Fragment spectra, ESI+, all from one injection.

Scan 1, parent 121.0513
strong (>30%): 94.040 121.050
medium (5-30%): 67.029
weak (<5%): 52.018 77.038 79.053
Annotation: [M+H]+ of C5H4N4, probably Purine, c1ncc2nc[nH]c2n1.
Structure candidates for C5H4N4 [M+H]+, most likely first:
Purine, c1ncc2nc[nH]c2n1, p=0.86
other, p=0.14
Peak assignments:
52.018 C3H2N+ loss of C2H3N3
67.029 C3H3N2+ loss of C2H2N2
94.040 C4H4N3+ loss of HCN
121.050 C5H5N4+ (precursor)

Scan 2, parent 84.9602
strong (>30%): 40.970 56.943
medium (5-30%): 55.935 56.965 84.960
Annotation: Reads as inorganic or metal-containing ion.

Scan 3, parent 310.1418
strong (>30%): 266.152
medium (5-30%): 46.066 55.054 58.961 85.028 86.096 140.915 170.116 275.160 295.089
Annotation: Ion formula probably C17H21NNaO3+.
Peak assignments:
46.066 C2H8N+
55.054 C4H7+
85.028 C4H5O2+
86.096 C5H12N+
266.152 C16H21NNaO+ loss of CO2

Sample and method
Source: Homo sapiens
MS platform: 6545 Q-TOF LC/MS
Run details: dose: 30 uL injection
Dataset: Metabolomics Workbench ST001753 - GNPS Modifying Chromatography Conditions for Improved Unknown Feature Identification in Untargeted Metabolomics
Tags: GNPS
